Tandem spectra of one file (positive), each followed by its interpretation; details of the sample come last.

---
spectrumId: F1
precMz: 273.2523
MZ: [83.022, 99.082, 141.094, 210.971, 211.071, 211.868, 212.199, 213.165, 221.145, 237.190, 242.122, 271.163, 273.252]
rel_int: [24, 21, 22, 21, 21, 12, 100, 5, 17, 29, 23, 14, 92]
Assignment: Composition C15H33N2O2+; not identified further. This scan alone may not settle the call. Retention time: 4.1 min.

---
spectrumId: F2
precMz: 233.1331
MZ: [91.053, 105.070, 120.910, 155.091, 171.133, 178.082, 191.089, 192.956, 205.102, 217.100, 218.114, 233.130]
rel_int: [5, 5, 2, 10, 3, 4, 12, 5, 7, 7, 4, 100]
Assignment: Composition C18H17+; not identified further. This scan alone may not settle the call. Retention time: 4.1 min.

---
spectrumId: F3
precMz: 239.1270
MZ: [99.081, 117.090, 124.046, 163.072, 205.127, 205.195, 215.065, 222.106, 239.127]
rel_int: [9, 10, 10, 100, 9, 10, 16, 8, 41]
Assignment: Composition C13H19O4+; not identified further. This scan alone may not settle the call. Much of the strong signal is not assigned to this ion. Retention time: 4.1 min.

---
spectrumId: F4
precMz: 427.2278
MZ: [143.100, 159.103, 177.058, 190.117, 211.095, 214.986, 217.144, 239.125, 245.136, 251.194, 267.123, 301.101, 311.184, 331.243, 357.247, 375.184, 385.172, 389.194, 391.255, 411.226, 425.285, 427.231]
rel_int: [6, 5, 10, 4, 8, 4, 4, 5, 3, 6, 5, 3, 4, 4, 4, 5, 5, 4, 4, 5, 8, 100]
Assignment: Composition C20H36NaO8+; not identified further. This ion alone may not settle the call. Retention time: 4.1 min.

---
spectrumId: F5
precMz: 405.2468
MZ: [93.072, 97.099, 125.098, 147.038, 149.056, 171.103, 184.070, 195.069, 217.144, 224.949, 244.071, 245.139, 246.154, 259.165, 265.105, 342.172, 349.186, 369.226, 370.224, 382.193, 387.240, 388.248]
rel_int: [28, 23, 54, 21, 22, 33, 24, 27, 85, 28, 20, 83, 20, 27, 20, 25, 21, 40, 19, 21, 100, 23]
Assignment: Composition C20H37O8+; not identified further. This scan alone may not settle the call. Retention time: 4.1 min.

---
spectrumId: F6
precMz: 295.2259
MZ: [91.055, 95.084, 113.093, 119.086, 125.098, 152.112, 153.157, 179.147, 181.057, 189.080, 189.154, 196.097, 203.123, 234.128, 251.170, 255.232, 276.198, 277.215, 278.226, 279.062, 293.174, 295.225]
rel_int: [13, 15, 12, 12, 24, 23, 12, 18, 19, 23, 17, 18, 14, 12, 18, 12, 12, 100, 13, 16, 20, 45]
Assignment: Composition C18H31O3+; not identified further. Much of the strong signal is not assigned to this ion. Retention time: 4.2 min.

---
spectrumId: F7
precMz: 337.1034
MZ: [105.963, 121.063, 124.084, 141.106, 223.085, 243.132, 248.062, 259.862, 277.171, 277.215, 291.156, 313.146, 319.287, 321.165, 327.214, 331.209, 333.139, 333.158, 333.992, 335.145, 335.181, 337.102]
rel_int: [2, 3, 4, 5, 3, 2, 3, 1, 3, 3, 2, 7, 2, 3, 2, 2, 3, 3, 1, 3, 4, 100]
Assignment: Best ion formula, uncertain: C18H18NaO5+. This ion alone may not settle the call. Retention time: 4.3 min.

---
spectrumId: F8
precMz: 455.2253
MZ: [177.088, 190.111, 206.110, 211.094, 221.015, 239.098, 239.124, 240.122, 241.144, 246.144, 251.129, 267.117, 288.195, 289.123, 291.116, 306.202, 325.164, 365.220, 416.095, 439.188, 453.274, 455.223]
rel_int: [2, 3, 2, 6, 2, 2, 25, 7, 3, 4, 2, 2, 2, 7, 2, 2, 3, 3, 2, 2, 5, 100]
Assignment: Best ion formula, uncertain: C21H36NaO9+. Retention time: 4.3 min.
Peak assignments: 177.088: C9H14NaO2+ | 239.124: C11H20NaO4+ | 241.144: C13H21O4+ | 251.129: C14H19O4+ | 455.223: C21H36NaO9+ precursor

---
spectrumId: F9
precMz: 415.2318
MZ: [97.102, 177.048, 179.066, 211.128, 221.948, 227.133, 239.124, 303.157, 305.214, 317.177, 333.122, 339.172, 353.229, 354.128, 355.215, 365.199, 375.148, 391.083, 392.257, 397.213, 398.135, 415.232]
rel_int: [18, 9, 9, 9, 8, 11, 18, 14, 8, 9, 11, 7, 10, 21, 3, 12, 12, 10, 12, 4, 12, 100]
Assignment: Composition C21H35O8+; not identified further. This ion alone may not settle the call. Retention time: 4.3 min.

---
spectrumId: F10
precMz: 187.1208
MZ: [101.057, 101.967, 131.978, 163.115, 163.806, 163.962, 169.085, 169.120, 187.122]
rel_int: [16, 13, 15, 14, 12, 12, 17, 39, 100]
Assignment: Best ion formula, uncertain: C10H16N2Na+. This ion alone may not settle the call. Retention time: 4.3 min.

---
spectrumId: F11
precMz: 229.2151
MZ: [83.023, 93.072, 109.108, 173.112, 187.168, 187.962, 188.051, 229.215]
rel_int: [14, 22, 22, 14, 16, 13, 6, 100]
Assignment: Best ion formula, uncertain: C14H29O2+. This scan alone may not settle the call. Retention time: 4.3 min.

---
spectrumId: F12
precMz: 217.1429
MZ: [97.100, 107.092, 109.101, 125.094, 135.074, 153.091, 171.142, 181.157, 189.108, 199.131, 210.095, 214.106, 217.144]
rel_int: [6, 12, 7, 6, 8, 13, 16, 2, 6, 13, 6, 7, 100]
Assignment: Likely formula C11H20O4 ([M+H]+, ion C11H21O4+). Retention time: 4.3 min.

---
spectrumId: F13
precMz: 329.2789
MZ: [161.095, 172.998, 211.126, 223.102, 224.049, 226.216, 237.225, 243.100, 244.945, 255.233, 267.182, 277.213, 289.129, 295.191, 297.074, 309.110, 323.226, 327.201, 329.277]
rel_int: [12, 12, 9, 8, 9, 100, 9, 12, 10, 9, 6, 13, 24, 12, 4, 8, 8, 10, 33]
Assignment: Best ion formula, uncertain: C18H37N2O3+. (p = 0.50). Retention time: 4.3 min.
Peak assignments: 161.095: C11H13O+ | 226.216: C14H28NO+ | 255.233: C16H31O2+ (C2H6N2O lost) | 329.277: C18H37N2O3+ precursor
Ranked candidates for C18H37N2O3 [M]+: carboxymethyl-dimethyl-[3-(undecanoylamino)propyl]azanium, CCCCCCCCCCC(=O)NCCC[N+](C)(C)CC(=O)O (14%) | something else (86%)

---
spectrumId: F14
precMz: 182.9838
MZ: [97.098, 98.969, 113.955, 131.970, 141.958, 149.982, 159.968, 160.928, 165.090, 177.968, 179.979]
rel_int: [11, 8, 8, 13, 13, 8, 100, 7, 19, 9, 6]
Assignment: Reads as inorganic or metal-containing ion. This scan alone may not settle the call. (p = 0.74). Retention time: 4.3 min.

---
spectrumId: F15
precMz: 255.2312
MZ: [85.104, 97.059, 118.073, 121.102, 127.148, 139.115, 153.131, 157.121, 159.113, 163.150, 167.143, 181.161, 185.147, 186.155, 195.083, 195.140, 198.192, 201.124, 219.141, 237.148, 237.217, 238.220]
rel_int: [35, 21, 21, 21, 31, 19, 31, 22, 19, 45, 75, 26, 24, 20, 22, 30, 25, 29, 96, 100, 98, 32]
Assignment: Best ion formula, uncertain: C16H31O2+. Much of the strong signal is not assigned to this ion. Retention time: 4.4 min.

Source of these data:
Species: Homo sapiens
Mass spectrometer: maXis
Preparation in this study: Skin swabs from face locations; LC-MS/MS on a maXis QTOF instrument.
Sample metadata: material: facial skin swab; treatment: Colgate facial cleanser; time: day 14, 88 hours after use
Data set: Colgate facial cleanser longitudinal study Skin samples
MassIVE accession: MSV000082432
